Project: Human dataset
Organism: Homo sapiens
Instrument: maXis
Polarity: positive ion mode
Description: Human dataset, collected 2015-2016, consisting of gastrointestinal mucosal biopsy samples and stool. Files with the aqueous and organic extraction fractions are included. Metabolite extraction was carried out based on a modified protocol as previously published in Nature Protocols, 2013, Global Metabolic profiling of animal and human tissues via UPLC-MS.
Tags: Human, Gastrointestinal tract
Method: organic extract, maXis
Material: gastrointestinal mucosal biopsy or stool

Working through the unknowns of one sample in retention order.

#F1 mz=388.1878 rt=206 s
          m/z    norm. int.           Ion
      112.086            16    C5H10N3+
      133.065            62      C9H9O+
      163.076             8   C10H11O2+
      173.060             6    C11H9O2+
      191.071            80   C11H11O3+
      192.076            15
      233.092             8 C12H13N2O3+
      353.148            12 C20H21N2O4+ (H2O + NH3 lost)
      371.160            12 C20H23N2O5+ (NH3 lost)
      388.187           100 C20H26N3O5+ precursor
What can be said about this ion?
Likely formula C20H25N3O5 ([M+H]+, ion C20H26N3O5+). Confidence 0.82.

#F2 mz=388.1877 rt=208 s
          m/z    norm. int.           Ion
      107.048             9      C7H7O+
      112.087            14    C5H10N3+
      133.065            64      C9H9O+
      134.067             8
      163.075            10   C10H11O2+
      191.071           100   C11H11O3+
      192.073            12
      353.152            16
      371.161            15 C20H23N2O5+ (NH3 lost)
      388.188            98 C20H26N3O5+ precursor
Which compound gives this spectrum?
Likely formula C20H25N3O5 ([M+H]+, ion C20H26N3O5+). Confidence 0.83.

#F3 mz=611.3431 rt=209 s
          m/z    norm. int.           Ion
      343.164            13 C19H23N2O4+
      344.174            19  C22H22N3O+
      345.181            76
      346.185            18
      470.265           100
      471.266            38
      486.260            69
      487.261            34
      609.320             8
      611.344            97 C33H47N4O7+ precursor
What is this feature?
Likely formula C33H46N4O7 ([M+H]+, ion C33H47N4O7+). Likely class: Tetrapyrroles and derivatives. This scan alone may not settle the call. Confidence 0.85.
Structure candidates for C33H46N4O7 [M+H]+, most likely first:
- CCC1C(C=C2NC(Cc3[nH]c(CC4NC(=O)C(C(C)O)=C4C)c(C)c3CCC(=O)O)=C(CCC(=O)O)C2C)NC(=O)C1C 0.05
- CC=C1C(O)NC(Cc2[nH]c(C=c3[nH]c(=C(O)C4NC(=O)C(C)C4CC)c(C)c3CCC(=O)O)c(CCC(=O)O)c2C)C1C 0.05
- none of these 0.90

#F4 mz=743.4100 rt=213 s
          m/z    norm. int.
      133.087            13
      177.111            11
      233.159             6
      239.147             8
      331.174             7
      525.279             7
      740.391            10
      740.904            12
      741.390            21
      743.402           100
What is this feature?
No confident formula. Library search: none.

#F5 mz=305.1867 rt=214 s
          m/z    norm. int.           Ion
      108.082            11
      120.081            14     C8H10N+
      124.075            12    C7H10NO+
      134.093             7
      138.091            11    C8H12NO+
      166.087            11   C9H12NO2+
      167.093            15
      180.102           100  C10H14NO2+
      181.106            17
      245.164            19 C15H21N2O+ (C2H4O2 lost)
Best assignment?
Ion formula C17H25N2O3+; adduct and structure open. This scan alone may not settle the call. Confidence 0.96.

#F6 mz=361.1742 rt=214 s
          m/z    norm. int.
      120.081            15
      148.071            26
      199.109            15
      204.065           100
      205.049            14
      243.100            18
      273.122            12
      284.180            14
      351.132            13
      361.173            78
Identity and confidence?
By mass alone: 120.081 C8H10N+. Often a marker: 120.081 (phenylalanine immonium); isomers are possible. No confident formula. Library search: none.

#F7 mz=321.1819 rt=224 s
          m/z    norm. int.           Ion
      108.080            75     C7H10N+
      126.091            16    C7H12NO+
      136.076            58    C8H10NO+
      150.091           100    C9H12NO+
      151.095            13
      168.103            76   C9H14NO2+
      178.086            39  C10H12NO2+
      196.096            21  C10H14NO3+
      233.167            14
      275.176            10 C16H23N2O2+ (CH2O2 lost)
Which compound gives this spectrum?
Likely formula C17H24N2O4 ([M+H]+, ion C17H25N2O4+). Confidence 0.89.

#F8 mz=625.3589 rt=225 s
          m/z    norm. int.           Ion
      301.155             9 C17H21N2O3+
      343.166            11
      344.173            33  C22H22N3O+
      468.249            69
      469.252            24
      540.005            17
      593.332            46 C33H45N4O6+ (CH4O lost)
      594.335            16
      622.029           100
      623.032            36
Annotation?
Likely formula C34H48N4O7 ([M+H]+, ion C34H49N4O7+). Likely class: Tetrapyrroles and derivatives. Confidence 0.93.

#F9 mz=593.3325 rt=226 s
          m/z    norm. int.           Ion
      285.159             3
      343.165            55
      344.173           100  C22H22N3O+
      345.178            29
      346.180             4
      468.248            20
      469.255            18   C28H37O6+
      470.264            32
      471.267             8
      593.333            44 C33H45N4O6+ precursor
Identity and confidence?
Likely formula C33H44N4O6 ([M+H]+, ion C33H45N4O6+). Likely class: Tetrapyrroles and derivatives. Confidence 0.88.
Structure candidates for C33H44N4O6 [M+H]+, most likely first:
- CCC1=C(C)C(=O)NC1CC1=NC(=Cc2[nH]c(CC3NC(=O)C(CC)C3C)c(C)c2CCC(=O)O)C(CCC(=O)O)=C1C (in silico) 0.12
- CCC=C(C)C(Cc1[nH]c(C=C2N=C(CC3NC(=O)C(C)=C3CC)C(C)=C2CCC(=O)O)c(CCC(=O)O)c1C)NC=O 0.04
- none of these 0.84

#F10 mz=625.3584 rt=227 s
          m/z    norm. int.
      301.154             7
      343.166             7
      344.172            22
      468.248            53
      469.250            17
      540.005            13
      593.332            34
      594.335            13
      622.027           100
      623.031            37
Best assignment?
Ion formula C34H49N4O7+; adduct and structure open. This scan alone may not settle the call. Much of the strong signal is not assigned to this ion.

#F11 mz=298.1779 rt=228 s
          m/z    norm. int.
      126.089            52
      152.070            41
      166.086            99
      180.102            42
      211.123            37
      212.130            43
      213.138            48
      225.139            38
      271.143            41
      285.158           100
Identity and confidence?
No confident formula. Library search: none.

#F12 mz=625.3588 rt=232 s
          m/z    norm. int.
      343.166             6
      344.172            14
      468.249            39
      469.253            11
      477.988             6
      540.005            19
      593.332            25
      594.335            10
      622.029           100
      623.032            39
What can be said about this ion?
Ion formula C34H49N4O7+; adduct and structure open. This scan alone may not settle the call. Much of the strong signal is not assigned to this ion.

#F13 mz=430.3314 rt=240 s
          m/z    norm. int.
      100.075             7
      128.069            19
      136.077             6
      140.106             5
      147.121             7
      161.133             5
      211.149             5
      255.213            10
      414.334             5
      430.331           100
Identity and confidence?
Ion formula probably C27H44NO3+.

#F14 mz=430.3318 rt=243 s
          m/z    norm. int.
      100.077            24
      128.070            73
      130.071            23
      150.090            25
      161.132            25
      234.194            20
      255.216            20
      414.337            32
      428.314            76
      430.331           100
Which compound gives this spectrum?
Ion formula probably C27H44NO3+.

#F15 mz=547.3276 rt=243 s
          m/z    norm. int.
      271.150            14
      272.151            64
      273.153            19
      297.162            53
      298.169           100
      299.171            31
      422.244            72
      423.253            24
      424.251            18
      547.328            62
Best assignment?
No confident formula. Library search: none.

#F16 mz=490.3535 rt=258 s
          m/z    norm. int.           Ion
      135.081            39     C9H11O+
      147.082            28
      149.097            30    C10H13O+
      161.132            52     C12H17+
      255.213            49
      271.208            46
      273.221           100    C19H29O+
      412.321            47 C27H42NO2+ (C2H6O3 lost)
      428.318            26
      443.315            37 C28H43O4+ (CH5NO lost)
What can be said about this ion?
Likely formula C29H47NO5 ([M+H]+, ion C29H48NO5+). Likely class: Steroids and steroid derivatives. Confidence 0.89.
Structure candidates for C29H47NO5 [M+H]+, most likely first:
- CC(=O)OC1CC(CO)CNC12OC1CC3C4CCC5CC(O)CCC5(C)C4CCC3(C)C1C2C (in silico) 0.10
- none of these 0.90

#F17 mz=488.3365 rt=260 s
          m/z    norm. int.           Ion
      253.196            51     C19H25+
      255.208            37     C19H27+
      271.206            57    C19H27O+
      273.222            42    C19H29O+
      381.278            46   C26H37O2+
      410.305            50 C27H40NO2+ (C2H6O3 lost)
      412.322            42 C27H42NO2+ (C2H4O3 lost)
      428.317           100 C27H42NO3+ (C2H4O2 lost)
      429.318            35
      488.337            38 C29H46NO5+ precursor
Which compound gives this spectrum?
Ion formula probably C29H46NO5+. Confidence 0.89.
Structure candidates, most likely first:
- CC(=O)OC1CC2C3CC=C4CC(O)CCC4(C)C3CCC2(C)C1C(C)C(=O)CCC(C)C=NO as [M+H]+ 0.08
- CC(=O)OC1CCC2(C)C(=CCC3C2CCC2(C)C3CC3OC4(OCC(C)CC4=O)C(C)C32)C1 as [M+NH4]+ 0.04
- CC(=O)OC1CCC2(C)C(=CCC3C2CCC2(C)C3CC3OC4(CC(C)CO4)C(=O)C(C)C32)C1 as [M+NH4]+ 0.04
- none of these 0.84

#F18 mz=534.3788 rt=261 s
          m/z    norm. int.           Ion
      281.227            21     C21H29+
      299.238            46    C21H31O+
      317.250            22
      427.321            26   C28H43O3+
      428.321            21
      456.345            43 C29H46NO3+ (C2H6O3 lost)
      474.356           100 C29H48NO4+ (C2H4O2 lost)
      475.360            48
      516.372            21
      534.376            50 C31H52NO6+ precursor
Annotation?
Likely formula C31H51NO6 ([M+H]+, ion C31H52NO6+). Confidence 0.72.

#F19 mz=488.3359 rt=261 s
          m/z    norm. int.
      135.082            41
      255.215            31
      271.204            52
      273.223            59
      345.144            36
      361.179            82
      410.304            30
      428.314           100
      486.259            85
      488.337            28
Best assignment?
Likely formula C29H45NO5 ([M+H]+, ion C29H46NO5+).

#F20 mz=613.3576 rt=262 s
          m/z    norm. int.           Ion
      136.112             5     C9H14N+
      138.090             7    C8H12NO+
      168.106             4
      180.102           100  C10H14NO2+
      181.106            24
      305.182            16 C12H25N4O5+
      319.170             5   C22H23O2+
      393.151             5
      427.261             4
      611.291             4
What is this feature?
Ion formula probably C33H49N4O7+. Confidence 0.76.

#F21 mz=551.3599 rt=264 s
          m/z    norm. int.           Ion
      299.177            14
      300.184            41
      301.191            75 C18H25N2O2+
      302.197            10
      425.267             6   C27H37O4+
      426.276           100
      427.278            26
      428.280             7
      549.347             7
      551.360            51 C32H47N4O4+ precursor
Identity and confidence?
Ion formula probably C32H47N4O4+. Confidence 0.50.

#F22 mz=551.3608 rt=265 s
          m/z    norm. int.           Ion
      126.090             7
      299.176            23
      300.185            38
      301.191            62 C18H25N2O2+
      302.196            10
      425.267             8   C27H37O4+
      426.277           100   C30H36NO+
      427.280            28
      549.346            15
      551.359            39 C32H47N4O4+ precursor
What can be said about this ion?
Ion formula probably C32H47N4O4+. Confidence 0.50.

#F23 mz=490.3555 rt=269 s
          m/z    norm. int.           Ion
      161.133            23     C12H17+
      255.212            22     C19H27+
      273.223            55
      274.226            11
      383.295            31   C26H39O2+
      412.322            29 C27H42NO2+ (C2H6O3 lost)
      430.333           100 C27H44NO3+ (C2H4O2 lost)
      431.336            29
      472.342            15 C29H46NO4+ (H2O lost)
      490.354            40 C29H48NO5+ precursor
What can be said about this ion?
Likely formula C29H47NO5 ([M+H]+, ion C29H48NO5+). Likely class: Steroids and steroid derivatives. This scan alone may not settle the call. Confidence 0.83.

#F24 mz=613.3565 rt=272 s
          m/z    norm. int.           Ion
      102.066            11    C3H8N3O+
      126.089             7
      133.086            11
      144.076            12  C5H10N3O2+
      180.102           100  C10H14NO2+
      181.104            11
      287.140             8
      288.149             8   C19H18N3+
      361.171             7 C14H25N4O7+
      486.263            11  C31H36NO4+
Which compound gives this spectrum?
Ion formula probably C33H49N4O7+. This scan alone may not settle the call. Confidence 0.73.

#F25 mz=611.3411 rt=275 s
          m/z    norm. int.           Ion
      148.076            13    C9H10NO+
      150.092            48    C9H12NO+
      168.102           100   C9H14NO2+
      169.107            16
      180.102            38  C10H14NO2+
      233.167            12
      275.177            52
      276.179            11
      293.185            84 C16H25N2O3+
      294.191            15
What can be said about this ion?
Likely formula C33H46N4O7 ([M+H]+, ion C33H47N4O7+). Likely class: Tetrapyrroles and derivatives. Confidence 0.81.

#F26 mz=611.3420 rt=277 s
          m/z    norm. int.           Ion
      150.091            43    C9H12NO+
      151.095             7
      168.102           100   C9H14NO2+
      169.105            15
      180.102             9  C10H14NO2+
      233.165            12  C14H21N2O+
      275.175            48 C16H23N2O2+
      276.180             9
      293.186            79 C16H25N2O3+
      294.188            15
Annotation?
Ion formula probably C33H47N4O7+. Likely class: Tetrapyrroles and derivatives. Confidence 0.85.

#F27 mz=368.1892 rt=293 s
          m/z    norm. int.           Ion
      105.069            18       C8H9+
      117.069            17       C9H9+
      132.011           100   C4H6NO2S+
      146.025            22   C5H8NO2S+
      187.149            19     C14H19+
      219.117            16     C17H15+
      262.164            21
      308.168            80 C17H26NO2S+ (C2H4O2 lost)
      322.185            49 C18H28NO2S+ (CH2O2 lost)
      368.189            25 C19H30NO4S+ precursor
Annotation?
Likely formula C19H29NO4S ([M+H]+, ion C19H30NO4S+). Confidence 0.86.

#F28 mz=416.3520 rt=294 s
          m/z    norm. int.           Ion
      145.101             6     C11H13+
      147.115             8
      159.117             6     C12H15+
      161.132            24     C12H17+
      230.123            12
      255.211            16     C19H27+
      273.221            31    C19H29O+
      398.342            19 C27H44NO+ (H2O lost)
      399.342             8
      416.351           100 C27H46NO2+ precursor
Best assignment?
[M+H]+ of C27H45NO2, probably Tomatidine, CC1CCC2(NC1)OC1CC3C4CCC5CC(O)CCC5(C)C4CCC3(C)C1C2C. Likely class: Steroids and steroid derivatives. Confidence 0.85.
Structure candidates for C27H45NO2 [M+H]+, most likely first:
- Tomatidine, CC1CCC2(NC1)OC1CC3C4CCC5CC(O)CCC5(C)C4CCC3(C)C1C2C 0.85
- none of these 0.15

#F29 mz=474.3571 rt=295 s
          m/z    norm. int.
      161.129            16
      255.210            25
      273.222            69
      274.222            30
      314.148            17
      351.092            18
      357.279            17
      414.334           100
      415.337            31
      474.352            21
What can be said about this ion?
Ion formula C29H48NO4+; adduct and structure open. Much of the strong signal is not assigned to this ion.

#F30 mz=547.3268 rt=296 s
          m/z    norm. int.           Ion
      255.150            31  C16H19N2O+
      256.153             7
      257.161             3
      271.144             4
      362.222             4  C23H28N3O+
      404.228             3
      422.243           100
      423.246            34
      424.251             6
      547.326            23 C32H43N4O4+ precursor
What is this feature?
Likely formula C32H42N4O4 ([M+H]+, ion C32H43N4O4+). Likely class: Tetrapyrroles and derivatives. Confidence 0.80.

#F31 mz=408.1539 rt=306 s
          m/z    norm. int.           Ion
      206.083            18
      263.080           100 C16H11N2O2+
      264.082            32
      281.092            21 C16H13N2O3+
      282.102            11   C19H12N3+
      291.076            24 C17H11N2O3+
      299.132            15
      309.086            29 C17H13N2O4+ (C5H9NO lost)
      362.152            12
      388.308            13
Identity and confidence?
Likely formula C22H21N3O5 ([M+H]+, ion C22H22N3O5+). This scan alone may not settle the call. Confidence 0.80.
Structure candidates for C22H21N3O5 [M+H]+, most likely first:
- CC(C)C(NC(=O)c1cc2c([nH]c3ccccc32)c(-c2ccc(CO)o2)n1)C(=O)O (in silico) 0.15
- none of these 0.85

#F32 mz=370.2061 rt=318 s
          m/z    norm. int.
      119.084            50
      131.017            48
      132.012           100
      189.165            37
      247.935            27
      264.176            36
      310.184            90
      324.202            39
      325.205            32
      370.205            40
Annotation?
Ion formula probably C19H32NO4S+. This scan alone may not settle the call.

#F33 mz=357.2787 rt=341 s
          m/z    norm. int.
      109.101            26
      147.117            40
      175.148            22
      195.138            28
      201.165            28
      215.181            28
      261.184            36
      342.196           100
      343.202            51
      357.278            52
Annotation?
Ion formula probably C24H37O2+.

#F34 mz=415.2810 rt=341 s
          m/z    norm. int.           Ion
      107.082            20
      135.114            38
      147.116            34     C11H15+
      159.116            32     C12H15+
      161.131            27     C12H17+
      187.144            26
      215.176            23
      357.277            50
      358.282            26
      415.280           100 C24H40NaO4+ precursor
Annotation?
Ion formula probably C24H40NaO4+. Likely class: Steroids and steroid derivatives. Confidence 0.66.
